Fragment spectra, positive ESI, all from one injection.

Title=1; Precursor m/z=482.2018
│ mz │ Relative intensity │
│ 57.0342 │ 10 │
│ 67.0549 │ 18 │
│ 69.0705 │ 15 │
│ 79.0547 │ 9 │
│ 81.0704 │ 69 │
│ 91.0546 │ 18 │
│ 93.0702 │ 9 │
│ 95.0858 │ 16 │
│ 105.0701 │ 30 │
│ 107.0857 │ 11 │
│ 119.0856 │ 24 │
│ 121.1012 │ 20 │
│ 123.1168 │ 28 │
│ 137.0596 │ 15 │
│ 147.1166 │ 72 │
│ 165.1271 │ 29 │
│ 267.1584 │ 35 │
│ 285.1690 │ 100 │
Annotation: Candidate ion formulas, none certain: C23H32NO10+ (100% of fragment height). Top candidate: [M+NH4]+ of C23H28O10. If C23H32NO10+: main product ions: 285.1690 C15H25O5+, 267.1584 C15H23O4+, 165.1271 C11H17O+, 147.1166 C11H15+, 137.0596 C8H9O2+, 123.1168 C9H15+, 121.1012 C9H13+, 119.0856 C9H11+, 107.0857 C8H11+, 105.0701 C8H9+, 95.0858 C7H11+, 93.0702 C7H9+, 91.0546 C7H7+, 81.0704 C6H9+, 79.0547 C6H7+, 69.0705 C5H9+, 67.0549 C5H7+, 57.0342 C3H5O+. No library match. Collision energy 27.5.

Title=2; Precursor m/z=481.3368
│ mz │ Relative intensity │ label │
│ 55.0550 │ 19 │ C4H7+ │
│ 67.0548 │ 33 │ C5H7+ │
│ 69.0705 │ 42 │ C5H9+ │
│ 81.0704 │ 100 │ C6H9+ │
│ 83.0862 │ 24 │ C6H11+ │
│ 85.0289 │ 28 │ C4H5O2+ │
│ 93.0701 │ 23 │ C7H9+ │
│ 95.0858 │ 98 │ C7H11+ │
│ 107.0856 │ 33 │ C8H11+ │
│ 109.1014 │ 71 │ C8H13+ │
│ 121.1014 │ 29 │ C9H13+ │
│ 123.1167 │ 33 │ C9H15+ │
│ 135.1165 │ 19 │ C10H15+ │
│ 137.1324 │ 21 │ C10H17+ │
│ 149.1319 │ 18 │ C11H17+ │
│ 247.2413 │ 27 │ C18H31+ │
│ 265.2515 │ 32 │  │
│ 283.2630 │ 36 │ C18H35O2+ loss of C6H14O7 │
Annotation: Likely formula C24H48O9 ([M+H]+, ion C24H49O9+). Collision energy 27.5.

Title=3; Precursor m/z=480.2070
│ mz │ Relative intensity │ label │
│ 55.0186 │ 6 │ C3H3O+ │
│ 57.0342 │ 6 │ C3H5O+ │
│ 69.0340 │ 6 │ C4H5O+ │
│ 73.0289 │ 49 │ C3H5O2+ │
│ 85.0288 │ 17 │ C4H5O2+ │
│ 95.0495 │ 11 │ C6H7O+ │
│ 97.0285 │ 6 │ C5H5O2+ │
│ 103.0755 │ 4 │ C5H11O2+ │
│ 123.0439 │ 20 │ C7H7O2+ │
│ 127.0389 │ 4 │ C6H7O3+ │
│ 140.0465 │ 80 │ C7H8O3+• │
│ 155.0699 │ 91 │ C8H11O3+ │
│ 173.0805 │ 8 │ C8H13O4+ │
│ 181.0490 │ 100 │ C9H9O4+ │
│ 181.0847 │ 5 │  │
│ 209.0805 │ 23 │ C11H13O4+ │
│ 227.0907 │ 52 │ C11H15O5+ │
│ 301.1273 │ 84 │ C14H21O7+ loss of C6H13NO5 │
Annotation: Likely formula C20H30O12 ([M+NH4]+, ion C20H34NO12+). Collision energy 27.5.

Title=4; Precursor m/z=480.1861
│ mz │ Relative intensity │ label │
│ 69.0341 │ 11 │ C4H5O+ │
│ 81.0703 │ 10 │ C6H9+ │
│ 85.0289 │ 23 │ C4H5O2+ │
│ 106.0656 │ 12 │  │
│ 107.0493 │ 16 │ C7H7O+ │
│ 123.0440 │ 79 │ C7H7O2+ │
│ 131.0491 │ 19 │ C9H7O+ │
│ 137.0233 │ 27 │ C7H5O3+ │
│ 139.0387 │ 10 │ C7H7O3+ │
│ 145.0646 │ 11 │ C10H9O+ │
│ 147.0438 │ 17 │ C9H7O2+ │
│ 209.0956 │ 18 │ C15H13O+ │
│ 222.0670 │ 13 │ C15H10O2+• │
│ 237.0906 │ 53 │ C16H13O2+ │
│ 255.1010 │ 17 │ C16H15O3+ │
│ 265.0853 │ 48 │  │
│ 283.0958 │ 100 │ C17H15O4+ loss of C6H15NO6 │
│ 318.0681 │ 13 │  │
Annotation: Likely formula C23H26O10 ([M+NH4]+, ion C23H30NO10+). Collision energy 27.5.
Structure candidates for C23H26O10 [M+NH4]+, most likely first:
  Demethylagrimonolide 6-O-glucoside, O=C1OC(CCc2ccc(O)cc2)Cc2cc(OC3OC(CO)C(O)C(O)C3O)cc(O)c21, p=0.14
  other, p=0.86

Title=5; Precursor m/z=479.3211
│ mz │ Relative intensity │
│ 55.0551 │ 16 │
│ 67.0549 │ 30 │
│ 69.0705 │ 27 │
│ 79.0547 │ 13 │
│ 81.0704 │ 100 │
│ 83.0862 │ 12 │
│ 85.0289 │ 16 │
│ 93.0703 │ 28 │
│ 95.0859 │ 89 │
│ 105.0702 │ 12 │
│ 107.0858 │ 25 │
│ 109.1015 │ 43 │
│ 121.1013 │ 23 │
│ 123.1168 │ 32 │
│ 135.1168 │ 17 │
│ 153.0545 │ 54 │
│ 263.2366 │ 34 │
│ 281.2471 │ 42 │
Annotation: Small ions: 135.1168 C10H15+, 123.1168 C9H15+, 121.1013 C9H13+, 109.1015 C8H13+, 107.0858 C8H11+, 105.0702 C8H9+, 95.0859 C7H11+, 93.0703 C7H9+, 85.0289 C4H5O2+, 83.0862 C6H11+, 81.0704 C6H9+, 79.0547 C6H7+, 69.0705 C5H9+, 67.0549 C5H7+. No confident formula. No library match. Collision energy 27.5.

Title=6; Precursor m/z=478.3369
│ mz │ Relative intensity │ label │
│ 55.0551 │ 9 │ C4H7+ │
│ 60.0451 │ 100 │ C2H6NO+ │
│ 67.0549 │ 13 │ C5H7+ │
│ 69.0342 │ 9 │ C4H5O+ │
│ 69.0705 │ 9 │ C5H9+ │
│ 79.0547 │ 8 │ C6H7+ │
│ 81.0340 │ 7 │ C5H5O+ │
│ 81.0703 │ 14 │ C6H9+ │
│ 85.0289 │ 17 │ C4H5O2+ │
│ 91.0545 │ 9 │ C7H7+ │
│ 93.0701 │ 7 │ C7H9+ │
│ 95.0858 │ 13 │ C7H11+ │
│ 97.0287 │ 9 │ C5H5O2+ │
│ 105.0700 │ 7 │ C8H9+ │
│ 280.2628 │ 11 │ C18H34NO+ loss of C6H14O7 │
│ 298.2730 │ 9 │ C18H36NO2+ loss of C6H12O6 │
│ 316.2840 │ 67 │ C18H38NO3+ loss of C6H10O5 │
│ 478.3372 │ 54 │ C24H48NO8+ precursor │
Annotation: Likely formula C24H47NO8 ([M+H]+, ion C24H48NO8+). Collision energy 27.5.

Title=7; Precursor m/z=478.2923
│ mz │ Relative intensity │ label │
│ 55.0550 │ 9 │ C4H7+ │
│ 67.0549 │ 9 │ C5H7+ │
│ 69.0705 │ 10 │ C5H9+ │
│ 81.0704 │ 11 │ C6H9+ │
│ 95.0860 │ 7 │ C7H11+ │
│ 98.0603 │ 15 │ C5H8NO+ │
│ 306.2785 │ 100 │ C20H36NO+ loss of C3H9O6P │
Annotation: [M+H]+ of C23H44NO7P; probably GP-NAE 18:2, CCCCCC=CCC=CCCCCCCCC(=O)NCCOP(=O)(O)OCC(O)CO or a near isomer. Collision energy 27.5.
Structure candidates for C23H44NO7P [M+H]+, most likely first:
  GP-NAE 18:2, CCCCCC=CCC=CCCCCCCCC(=O)NCCOP(=O)(O)OCC(O)CO, p=0.73
  other, p=0.27

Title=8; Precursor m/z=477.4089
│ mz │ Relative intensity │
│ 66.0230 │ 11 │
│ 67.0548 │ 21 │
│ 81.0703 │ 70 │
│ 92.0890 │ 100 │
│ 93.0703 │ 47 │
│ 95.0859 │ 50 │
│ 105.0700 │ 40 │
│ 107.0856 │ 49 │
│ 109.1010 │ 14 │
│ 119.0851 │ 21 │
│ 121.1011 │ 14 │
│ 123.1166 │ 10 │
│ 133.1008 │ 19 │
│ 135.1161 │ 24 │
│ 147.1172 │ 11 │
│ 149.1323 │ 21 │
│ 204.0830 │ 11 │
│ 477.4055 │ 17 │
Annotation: Small ions: 149.1323 C11H17+, 147.1172 C11H15+, 133.1008 C10H13+, 123.1166 C9H15+, 121.1011 C9H13+, 119.0851 C9H11+, 109.1010 C8H13+, 107.0856 C8H11+, 105.0700 C8H9+, 95.0859 C7H11+, 93.0703 C7H9+, 81.0703 C6H9+, 67.0548 C5H7+. No confident formula. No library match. Collision energy 27.5.

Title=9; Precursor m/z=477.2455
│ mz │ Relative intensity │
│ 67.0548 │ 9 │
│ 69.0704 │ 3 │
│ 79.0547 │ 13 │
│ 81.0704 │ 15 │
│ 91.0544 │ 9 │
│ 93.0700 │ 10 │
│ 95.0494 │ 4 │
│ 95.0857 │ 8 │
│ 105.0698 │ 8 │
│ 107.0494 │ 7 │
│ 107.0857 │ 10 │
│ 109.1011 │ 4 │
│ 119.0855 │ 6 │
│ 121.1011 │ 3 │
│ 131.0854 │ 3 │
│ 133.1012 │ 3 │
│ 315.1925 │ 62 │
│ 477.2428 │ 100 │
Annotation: Precursor loses C6H10O5 to 315.1925. Small ions: 133.1012 C10H13+, 131.0854 C10H11+, 121.1011 C9H13+, 119.0855 C9H11+, 109.1011 C8H13+, 107.0857 C8H11+, 107.0494 C7H7O+, 105.0698 C8H9+, 95.0857 C7H11+, 95.0494 C6H7O+, 93.0700 C7H9+, 91.0544 C7H7+, 81.0704 C6H9+, 79.0547 C6H7+, 69.0704 C5H9+, 67.0548 C5H7+. Candidate ion formulas, none certain: C24H38NaO8+ (100% of fragment height); C21H37N2O10+ (100% of fragment height). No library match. Collision energy 27.5.

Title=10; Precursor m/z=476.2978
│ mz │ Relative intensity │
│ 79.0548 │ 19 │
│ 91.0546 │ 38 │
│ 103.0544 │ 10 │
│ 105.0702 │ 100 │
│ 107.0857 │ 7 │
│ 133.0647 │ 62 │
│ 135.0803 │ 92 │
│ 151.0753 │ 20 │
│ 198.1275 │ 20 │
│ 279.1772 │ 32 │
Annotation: Small ions: 107.0857 C8H11+, 105.0702 C8H9+, 103.0544 C8H7+, 91.0546 C7H7+, 79.0548 C6H7+. Often a marker: 91.0546 (benzyl or tropylium); isomers are possible. No confident formula. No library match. Collision energy 27.5.

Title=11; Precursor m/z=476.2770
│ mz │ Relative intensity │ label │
│ 55.0550 │ 9 │ C4H7+ │
│ 67.0549 │ 20 │ C5H7+ │
│ 69.0705 │ 6 │ C5H9+ │
│ 79.0547 │ 7 │ C6H7+ │
│ 81.0704 │ 15 │ C6H9+ │
│ 93.0702 │ 8 │ C7H9+ │
│ 95.0859 │ 12 │ C7H11+ │
│ 98.0603 │ 19 │ C5H8NO+ │
│ 107.0857 │ 4 │ C8H11+ │
│ 304.2628 │ 100 │ C20H34NO+ loss of C3H9O6P │
Annotation: [M+H]+ of C23H42NO7P; probably GP-NAE 18:3, CCC=CCC=CCC=CCCCCCCCC(=O)NCCOP(=O)(O)OCC(O)CO or a near isomer. Collision energy 27.5.
Structure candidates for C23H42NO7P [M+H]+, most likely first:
  GP-NAE 18:3, CCC=CCC=CCC=CCCCCCCCC(=O)NCCOP(=O)(O)OCC(O)CO, p=0.71
  other, p=0.29

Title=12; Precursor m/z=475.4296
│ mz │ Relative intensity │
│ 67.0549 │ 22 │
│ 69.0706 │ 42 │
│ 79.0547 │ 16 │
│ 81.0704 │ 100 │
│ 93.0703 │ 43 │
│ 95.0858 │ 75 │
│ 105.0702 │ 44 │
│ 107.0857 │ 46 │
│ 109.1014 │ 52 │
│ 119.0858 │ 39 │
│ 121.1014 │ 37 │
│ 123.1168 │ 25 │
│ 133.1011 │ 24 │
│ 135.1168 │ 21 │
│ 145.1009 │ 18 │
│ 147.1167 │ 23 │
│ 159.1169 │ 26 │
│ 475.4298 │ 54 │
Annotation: Candidate ion formulas, none certain: C35H55+ (100% of fragment height). If C35H55+: fragment formulas: 159.1169 C12H15+, 147.1167 C11H15+, 145.1009 C11H13+, 135.1168 C10H15+, 133.1011 C10H13+, 123.1168 C9H15+, 121.1014 C9H13+, 119.0858 C9H11+, 109.1014 C8H13+, 107.0857 C8H11+, 105.0702 C8H9+, 95.0858 C7H11+, 93.0703 C7H9+, 81.0704 C6H9+, 79.0547 C6H7+, 69.0706 C5H9+, 67.0549 C5H7+. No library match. Collision energy 27.5.

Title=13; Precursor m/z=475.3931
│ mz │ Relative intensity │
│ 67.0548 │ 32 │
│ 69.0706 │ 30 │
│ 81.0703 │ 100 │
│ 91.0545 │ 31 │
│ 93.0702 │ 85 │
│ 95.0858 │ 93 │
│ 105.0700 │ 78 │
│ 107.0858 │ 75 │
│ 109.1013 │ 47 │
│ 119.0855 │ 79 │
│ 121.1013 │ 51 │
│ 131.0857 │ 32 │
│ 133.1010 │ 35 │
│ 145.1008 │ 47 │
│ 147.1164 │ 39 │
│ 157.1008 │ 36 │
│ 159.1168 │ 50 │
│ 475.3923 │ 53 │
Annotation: Candidate ion formulas, none certain: C34H51O+ (100% of fragment height). If C34H51O+: fragments: 159.1168 C12H15+, 157.1008 C12H13+, 147.1164 C11H15+, 145.1008 C11H13+, 133.1010 C10H13+, 131.0857 C10H11+, 121.1013 C9H13+, 119.0855 C9H11+, 109.1013 C8H13+, 107.0858 C8H11+, 105.0700 C8H9+, 95.0858 C7H11+, 93.0702 C7H9+, 91.0545 C7H7+, 81.0703 C6H9+, 69.0706 C5H9+, 67.0548 C5H7+. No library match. Collision energy 27.5.

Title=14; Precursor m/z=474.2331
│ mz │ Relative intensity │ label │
│ 55.0550 │ 11 │ C4H7+ │
│ 69.0706 │ 61 │ C5H9+ │
│ 81.0705 │ 13 │ C6H9+ │
│ 93.0703 │ 8 │ C7H9+ │
│ 95.0859 │ 9 │ C7H11+ │
│ 105.0702 │ 8 │ C8H9+ │
│ 107.0858 │ 11 │ C8H11+ │
│ 111.1170 │ 15 │ C8H15+ │
│ 119.0493 │ 6 │ C8H7O+ │
│ 121.1010 │ 7 │ C9H13+ │
│ 129.1274 │ 14 │ C8H17O+ │
│ 131.0855 │ 6 │ C10H11+ │
│ 147.0440 │ 16 │ C9H7O2+ │
│ 148.0470 │ 10 │  │
│ 149.0232 │ 100 │ C8H5O3+ │
│ 163.1479 │ 23 │ C12H19+ │
│ 167.0338 │ 14 │ C8H7O4+ │
│ 191.1423 │ 11 │ C13H19O+ │
Annotation: Tentative composition C22H36NO10+. Collision energy 27.5.

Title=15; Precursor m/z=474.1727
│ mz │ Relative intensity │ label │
│ 105.0701 │ 6 │ C8H9+ │
│ 111.0555 │ 5 │ C5H7N2O+ │
│ 132.0442 │ 38 │ C8H6NO+ │
│ 134.0599 │ 7 │ C8H8NO+ │
│ 151.0612 │ 16 │ C6H7N4O+ │
│ 194.0669 │ 9 │  │
│ 242.0916 │ 9 │  │
│ 257.1025 │ 7 │  │
│ 259.1183 │ 13 │  │
│ 284.1133 │ 6 │  │
│ 302.1240 │ 23 │  │
│ 345.1298 │ 100 │ C15H17N6O4+ loss of C5H7NO3 │
│ 474.1722 │ 16 │ C20H24N7O7+ precursor │
Annotation: [M+H]+ of C20H23N7O7, probably Folinic acid, Nc1nc(=O)c2c([nH]1)NCC(CNc1ccc(C(=O)NC(CCC(=O)O)C(=O)O)cc1)N2C=O. Collision energy 27.5.
Structure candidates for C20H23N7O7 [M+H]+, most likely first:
  Folinic acid, Nc1nc(=O)c2c([nH]1)NCC(CNc1ccc(C(=O)NC(CCC(=O)O)C(=O)O)cc1)N2C=O, p=0.71
  other, p=0.29

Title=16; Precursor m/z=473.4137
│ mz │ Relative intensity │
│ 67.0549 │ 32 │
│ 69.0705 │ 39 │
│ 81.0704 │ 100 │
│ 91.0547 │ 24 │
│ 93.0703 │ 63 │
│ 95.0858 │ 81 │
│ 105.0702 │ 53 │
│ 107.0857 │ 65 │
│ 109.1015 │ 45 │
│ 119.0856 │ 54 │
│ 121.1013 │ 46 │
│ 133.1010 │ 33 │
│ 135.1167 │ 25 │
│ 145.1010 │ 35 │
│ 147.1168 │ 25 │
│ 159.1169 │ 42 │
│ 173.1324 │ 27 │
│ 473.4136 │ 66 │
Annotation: Candidate ion formulas, none certain: C35H53+ (100% of fragment height). If C35H53+: main product ions: 173.1324 C13H17+, 159.1169 C12H15+, 147.1168 C11H15+, 145.1010 C11H13+, 135.1167 C10H15+, 133.1010 C10H13+, 121.1013 C9H13+, 119.0856 C9H11+, 109.1015 C8H13+, 107.0857 C8H11+, 105.0702 C8H9+, 95.0858 C7H11+, 93.0703 C7H9+, 91.0547 C7H7+, 81.0704 C6H9+, 69.0705 C5H9+, 67.0549 C5H7+. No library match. Collision energy 27.5.

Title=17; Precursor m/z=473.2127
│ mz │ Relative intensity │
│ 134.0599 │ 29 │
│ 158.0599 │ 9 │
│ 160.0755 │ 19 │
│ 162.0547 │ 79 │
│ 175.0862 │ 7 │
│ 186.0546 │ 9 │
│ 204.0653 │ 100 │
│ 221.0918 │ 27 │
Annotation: Candidate ion formulas, none certain: C21H33N2O10+ (100% of fragment height). If C21H33N2O10+: peaks explained: 221.0918 C11H13N2O3+, 204.0653 C11H10NO3+, 186.0546 C11H8NO2+, 175.0862 C10H11N2O+, 162.0547 C9H8NO2+, 160.0755 C10H10NO+, 158.0599 C10H8NO+, 134.0599 C8H8NO+. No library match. Collision energy 27.5.

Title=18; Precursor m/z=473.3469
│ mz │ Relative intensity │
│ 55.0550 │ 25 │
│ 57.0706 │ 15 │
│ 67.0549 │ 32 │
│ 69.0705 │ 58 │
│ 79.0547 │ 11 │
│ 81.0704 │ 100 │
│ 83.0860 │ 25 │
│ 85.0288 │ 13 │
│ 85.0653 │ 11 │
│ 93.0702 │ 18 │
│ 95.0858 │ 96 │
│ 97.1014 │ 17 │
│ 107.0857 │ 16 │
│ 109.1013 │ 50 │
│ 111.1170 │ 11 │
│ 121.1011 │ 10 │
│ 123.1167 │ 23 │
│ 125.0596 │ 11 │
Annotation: Candidate ion formulas, none certain: C26H49O7+ (95% of fragment height). Top candidate: [M+H]+ of C26H48O7. If C26H49O7+: fragment formulas: 125.0596 C7H9O2+, 123.1167 C9H15+, 121.1011 C9H13+, 111.1170 C8H15+, 109.1013 C8H13+, 107.0857 C8H11+, 97.1014 C7H13+, 95.0858 C7H11+, 93.0702 C7H9+, 85.0653 C5H9O+, 85.0288 C4H5O2+, 83.0860 C6H11+, 81.0704 C6H9+, 79.0547 C6H7+, 69.0705 C5H9+, 67.0549 C5H7+, 57.0706 C4H9+, 55.0550 C4H7+. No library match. Collision energy 27.5.

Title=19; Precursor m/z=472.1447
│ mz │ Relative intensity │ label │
│ 69.0341 │ 4 │ C4H5O+ │
│ 81.0340 │ 10 │ C5H5O+ │
│ 85.0289 │ 5 │ C4H5O2+ │
│ 97.0287 │ 7 │ C5H5O2+ │
│ 109.0287 │ 7 │ C6H5O2+ │
│ 125.0234 │ 5 │ C6H5O3+ │
│ 127.0390 │ 7 │ C6H7O3+ │
│ 143.0338 │ 7 │ C6H7O4+ │
│ 153.0181 │ 100 │ C7H5O4+ │
│ 171.0286 │ 10 │ C7H7O5+ │
│ 297.0600 │ 7 │ C13H13O8+ loss of C7H13NO4 │
│ 315.0704 │ 6 │ C13H15O9+ loss of C7H11NO3 │
Annotation: Likely formula C20H22O12 ([M+NH4]+, ion C20H26NO12+). Likely class: Organooxygen compounds. Collision energy 27.5.
Structure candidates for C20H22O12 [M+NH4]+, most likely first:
  COc1cc(OC2OC(COC(=O)c3cc(O)c(O)c(O)c3)C(O)C(O)C2O)ccc1O, p=0.19
  other, p=0.81

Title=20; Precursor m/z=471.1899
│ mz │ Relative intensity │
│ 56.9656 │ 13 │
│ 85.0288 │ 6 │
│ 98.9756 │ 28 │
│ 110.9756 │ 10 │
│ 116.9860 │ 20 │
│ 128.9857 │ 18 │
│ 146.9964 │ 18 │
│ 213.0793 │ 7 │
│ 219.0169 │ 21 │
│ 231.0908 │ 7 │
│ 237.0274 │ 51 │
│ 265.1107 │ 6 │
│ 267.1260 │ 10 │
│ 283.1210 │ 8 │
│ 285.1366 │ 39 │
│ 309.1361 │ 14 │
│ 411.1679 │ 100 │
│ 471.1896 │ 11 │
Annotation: Precursor loses C2H4O2 to 411.1679, C6H10O5 to 309.1361. Small ions: 85.0288 C4H5O2+. No confident formula. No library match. Collision energy 27.5.

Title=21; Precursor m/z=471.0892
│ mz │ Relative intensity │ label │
│ 55.0549 │ 1 │ C4H7+ │
│ 71.9246 │ 1 │  │
│ 81.0704 │ 1 │ C6H9+ │
│ 85.0291 │ 1 │ C4H5O2+ │
│ 95.0858 │ 1 │ C7H11+ │
│ 174.8542 │ 1 │  │
│ 182.9730 │ 1 │  │
│ 185.0418 │ 5 │ C6H10NaO5+ │
│ 308.0284 │ 11 │ C15H9NaO6+• │
│ 309.0368 │ 9 │ C15H10NaO6+ loss of C6H10O5 │
│ 316.3478 │ 1 │  │
│ 335.2067 │ 1 │  │
│ 471.0892 │ 100 │ C21H20NaO11+ precursor │
Annotation: [M+Na]+ of C21H20O11; probably Kaempferol-3-O-glucoside, O=c1c(OC2OC(CO)C(O)C(O)C2O)c(-c2ccc(O)cc2)oc2cc(O)cc(O)c12 or a near isomer. Collision energy 27.5.
Structure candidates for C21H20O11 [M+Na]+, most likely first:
  Kaempferol-3-O-glucoside, O=c1c(OC2OC(CO)C(O)C(O)C2O)c(-c2ccc(O)cc2)oc2cc(O)cc(O)c12, p=0.80
  kaempferol 3-O-glucofuranoside, O=c1c(OC2OC(C(O)CO)C(O)C2O)c(-c2ccc(O)cc2)oc2cc(O)cc(O)c12, p=0.04
  other, p=0.16

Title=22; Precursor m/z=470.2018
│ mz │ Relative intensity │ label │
│ 71.0498 │ 12 │ C4H7O+ │
│ 85.0289 │ 15 │ C4H5O2+ │
│ 93.0702 │ 9 │ C7H9+ │
│ 103.0545 │ 6 │ C8H7+ │
│ 107.0494 │ 100 │ C7H7O+ │
│ 121.0648 │ 19 │ C8H9O+ │
│ 125.0597 │ 37 │ C7H9O2+ │
│ 137.0596 │ 18 │ C8H9O2+ │
│ 149.0596 │ 29 │ C9H9O2+ │
│ 162.0308 │ 8 │  │
│ 167.0702 │ 6 │ C9H11O3+ │
│ 177.0543 │ 39 │ C10H9O3+ │
│ 201.0907 │ 8 │ C13H13O2+ │
│ 227.0702 │ 5 │ C14H11O3+ │
│ 229.0855 │ 7 │ C14H13O3+ │
│ 255.1010 │ 7 │ C16H15O3+ │
│ 273.1117 │ 8 │ C16H17O4+ loss of C6H15NO6 │
│ 291.1222 │ 18 │ C16H19O5+ loss of C6H13NO5 │
Annotation: Tentative composition C22H32NO10+. Collision energy 27.5.

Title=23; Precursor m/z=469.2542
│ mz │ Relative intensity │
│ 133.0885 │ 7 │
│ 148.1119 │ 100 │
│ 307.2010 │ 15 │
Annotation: Precursor loses C6H10O5 to 307.2010. Candidate ion formulas, none certain: C23H37N2O8+ (100% of fragment height). If C23H37N2O8+: peaks explained: 307.2010 C17H27N2O3+, 148.1119 C10H14N+. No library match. Collision energy 27.5.

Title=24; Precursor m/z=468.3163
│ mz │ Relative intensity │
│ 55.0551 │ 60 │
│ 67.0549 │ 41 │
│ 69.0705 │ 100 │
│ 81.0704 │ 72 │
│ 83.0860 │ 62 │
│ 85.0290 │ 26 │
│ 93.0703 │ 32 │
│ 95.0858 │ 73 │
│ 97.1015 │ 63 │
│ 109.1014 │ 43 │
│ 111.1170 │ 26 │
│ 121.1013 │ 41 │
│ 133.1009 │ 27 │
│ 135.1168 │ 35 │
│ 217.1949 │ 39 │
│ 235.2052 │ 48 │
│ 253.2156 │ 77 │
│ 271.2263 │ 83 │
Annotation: Candidate ion formulas, none certain: C22H46NO9+ (94% of fragment height). Top candidate: [M+NH4]+ of C22H42O9. If C22H46NO9+: main product ions: 271.2263 C16H31O3+, 253.2156 C16H29O2+, 235.2052 C16H27O+, 217.1949 C16H25+, 135.1168 C10H15+, 133.1009 C10H13+, 121.1013 C9H13+, 111.1170 C8H15+, 109.1014 C8H13+, 97.1015 C7H13+, 95.0858 C7H11+, 93.0703 C7H9+, 85.0290 C4H5O2+, 83.0860 C6H11+, 81.0704 C6H9+, 69.0705 C5H9+, 67.0549 C5H7+, 55.0551 C4H7+. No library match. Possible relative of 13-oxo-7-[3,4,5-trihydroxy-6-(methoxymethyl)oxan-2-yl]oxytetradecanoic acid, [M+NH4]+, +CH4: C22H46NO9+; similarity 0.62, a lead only. Collision energy 27.5.

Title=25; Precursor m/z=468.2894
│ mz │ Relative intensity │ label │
│ 89.0602 │ 7 │  │
│ 105.0701 │ 100 │ C8H9+ │
Annotation: Likely formula C32H34O2 ([M+NH4]+, ion C32H38NO2+). Collision energy 27.5.

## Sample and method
Species named by the depositors: Cercis glabra
Mass spectrometer: Q Exactive
Study: Reference metabolome of Cercis glabra, several tissues, redundant spectra removed
